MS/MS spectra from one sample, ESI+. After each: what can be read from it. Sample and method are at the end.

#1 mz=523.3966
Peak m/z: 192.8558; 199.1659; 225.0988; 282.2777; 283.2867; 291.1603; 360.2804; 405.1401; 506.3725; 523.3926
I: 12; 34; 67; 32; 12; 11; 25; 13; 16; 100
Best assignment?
Formula: undetermined. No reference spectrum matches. Retention 5.5 min.

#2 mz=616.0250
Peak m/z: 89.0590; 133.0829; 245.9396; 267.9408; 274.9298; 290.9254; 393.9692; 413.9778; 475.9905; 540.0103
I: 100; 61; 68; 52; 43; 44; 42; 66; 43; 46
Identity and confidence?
Reads as inorganic or metal-containing ion. Estimated probability 0.65. Retention 3.8 min.

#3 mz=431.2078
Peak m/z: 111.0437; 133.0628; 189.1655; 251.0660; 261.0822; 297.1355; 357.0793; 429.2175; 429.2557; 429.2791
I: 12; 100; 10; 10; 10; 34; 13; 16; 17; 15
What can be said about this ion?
Best ion formula, uncertain: C24H31O7+. This scan alone may not settle the call. Some main peaks are unassigned, so the spectrum may be mixed. Retention 4.8 min.

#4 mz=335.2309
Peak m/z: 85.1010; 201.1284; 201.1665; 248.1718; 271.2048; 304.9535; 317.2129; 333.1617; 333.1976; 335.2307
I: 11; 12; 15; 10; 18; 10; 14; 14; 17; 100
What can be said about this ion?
Best ion formula, uncertain: C17H32N2NaO3+. Another ion of the same compound would help confirm this. Retention 5.4 min.

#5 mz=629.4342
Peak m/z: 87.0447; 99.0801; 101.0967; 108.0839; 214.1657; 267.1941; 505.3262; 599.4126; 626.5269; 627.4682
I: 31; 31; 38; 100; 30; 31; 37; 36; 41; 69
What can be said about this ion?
Small ions: 99.0801 C6H11O+. Formula: undetermined. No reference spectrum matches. Retention 9.2 min.

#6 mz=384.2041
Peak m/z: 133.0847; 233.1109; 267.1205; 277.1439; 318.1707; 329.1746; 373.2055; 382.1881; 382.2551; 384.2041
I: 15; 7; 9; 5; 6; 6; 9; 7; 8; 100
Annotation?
Formula: undetermined. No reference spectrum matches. Retention 3.0 min.

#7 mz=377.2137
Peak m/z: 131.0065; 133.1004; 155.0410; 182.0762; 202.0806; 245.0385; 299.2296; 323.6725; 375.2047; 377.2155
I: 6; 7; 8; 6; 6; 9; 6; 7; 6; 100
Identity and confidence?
Best ion formula, uncertain: C16H34NaO8+. Another ion of the same compound would help confirm this. Retention 2.6 min.

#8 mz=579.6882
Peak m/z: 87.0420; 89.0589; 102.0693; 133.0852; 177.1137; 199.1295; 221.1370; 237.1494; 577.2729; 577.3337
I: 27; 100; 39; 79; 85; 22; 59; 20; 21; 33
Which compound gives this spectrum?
Small ions: 89.0589 C4H9O2+. Often a marker: 89.0589 (polyethylene glycol unit); isomers are possible. Formula: undetermined. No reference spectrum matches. Retention 3.8 min.

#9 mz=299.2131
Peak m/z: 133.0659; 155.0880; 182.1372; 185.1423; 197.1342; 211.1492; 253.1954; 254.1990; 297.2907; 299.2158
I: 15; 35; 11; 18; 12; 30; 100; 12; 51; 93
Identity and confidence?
Formula: undetermined. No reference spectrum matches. Retention 5.3 min.

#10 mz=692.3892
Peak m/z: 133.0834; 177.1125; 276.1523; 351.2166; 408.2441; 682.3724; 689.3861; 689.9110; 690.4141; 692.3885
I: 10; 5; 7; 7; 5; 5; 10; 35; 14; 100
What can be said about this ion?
Formula: undetermined. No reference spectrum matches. Retention 3.6 min.

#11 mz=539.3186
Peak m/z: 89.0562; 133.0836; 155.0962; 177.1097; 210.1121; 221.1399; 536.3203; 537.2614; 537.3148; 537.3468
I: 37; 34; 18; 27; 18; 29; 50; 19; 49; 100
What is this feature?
Formula: undetermined. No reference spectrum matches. Retention 3.9 min.

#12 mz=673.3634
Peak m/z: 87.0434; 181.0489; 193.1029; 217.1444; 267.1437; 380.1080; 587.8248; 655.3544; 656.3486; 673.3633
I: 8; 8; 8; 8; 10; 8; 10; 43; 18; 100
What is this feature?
Small ions: 87.0434 C4H7O2+. Formula: undetermined. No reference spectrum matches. Retention 2.8 min.

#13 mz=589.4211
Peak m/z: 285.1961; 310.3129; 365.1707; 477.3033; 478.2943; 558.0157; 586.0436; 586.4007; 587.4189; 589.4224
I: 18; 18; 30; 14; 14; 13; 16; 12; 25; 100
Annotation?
Formula: undetermined. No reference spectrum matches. Retention 8.7 min.

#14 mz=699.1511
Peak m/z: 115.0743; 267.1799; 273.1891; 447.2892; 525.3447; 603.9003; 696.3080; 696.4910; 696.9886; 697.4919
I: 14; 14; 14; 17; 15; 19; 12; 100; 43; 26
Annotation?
Formula: undetermined. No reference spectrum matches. Retention 10.0 min.

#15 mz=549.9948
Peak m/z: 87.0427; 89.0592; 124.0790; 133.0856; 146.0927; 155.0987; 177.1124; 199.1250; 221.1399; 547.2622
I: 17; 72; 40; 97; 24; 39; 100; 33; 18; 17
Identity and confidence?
Small ions: 133.0856 C6H13O3+, 89.0592 C4H9O2+. Often a marker: 133.0856 (polyethylene glycol unit), 89.0592 (polyethylene glycol unit); isomers are possible. Formula: undetermined. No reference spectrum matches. Retention 3.7 min.

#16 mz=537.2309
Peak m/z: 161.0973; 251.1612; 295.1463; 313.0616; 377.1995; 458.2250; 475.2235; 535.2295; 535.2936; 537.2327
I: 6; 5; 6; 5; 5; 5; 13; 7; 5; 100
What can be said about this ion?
Best ion formula, uncertain: C25H38NaO11+. This scan alone may not settle the call. Retention 3.2 min.

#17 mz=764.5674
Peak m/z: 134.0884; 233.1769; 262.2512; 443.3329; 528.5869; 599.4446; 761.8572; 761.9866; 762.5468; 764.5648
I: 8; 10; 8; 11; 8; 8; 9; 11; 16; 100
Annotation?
Best ion formula, uncertain: C42H79NNaO9+. Another ion of the same compound would help confirm this. Retention 8.9 min.

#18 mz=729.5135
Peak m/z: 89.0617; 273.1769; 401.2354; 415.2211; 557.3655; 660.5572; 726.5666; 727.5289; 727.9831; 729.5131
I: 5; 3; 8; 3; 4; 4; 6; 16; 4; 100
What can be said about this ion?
Formula: undetermined. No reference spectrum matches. Retention 8.4 min.

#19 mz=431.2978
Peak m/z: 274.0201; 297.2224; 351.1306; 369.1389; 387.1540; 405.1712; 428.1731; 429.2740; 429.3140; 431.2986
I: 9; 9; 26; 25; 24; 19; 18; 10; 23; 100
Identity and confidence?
Formula: undetermined. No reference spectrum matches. Retention 5.4 min.

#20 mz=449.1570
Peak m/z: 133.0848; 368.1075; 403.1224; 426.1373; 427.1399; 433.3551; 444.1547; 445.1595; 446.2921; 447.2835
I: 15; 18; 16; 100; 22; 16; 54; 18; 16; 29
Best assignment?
Formula: undetermined. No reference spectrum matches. Retention 5.3 min.

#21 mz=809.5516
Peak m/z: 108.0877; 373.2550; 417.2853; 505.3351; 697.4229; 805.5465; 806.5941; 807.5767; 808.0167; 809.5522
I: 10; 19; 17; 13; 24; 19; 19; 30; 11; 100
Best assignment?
Formula: undetermined. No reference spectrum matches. Retention 8.6 min.

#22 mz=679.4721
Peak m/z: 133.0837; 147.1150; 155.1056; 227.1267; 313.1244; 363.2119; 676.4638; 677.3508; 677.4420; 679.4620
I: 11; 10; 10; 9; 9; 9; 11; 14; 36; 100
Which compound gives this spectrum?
Formula: undetermined. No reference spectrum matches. Retention 5.1 min.
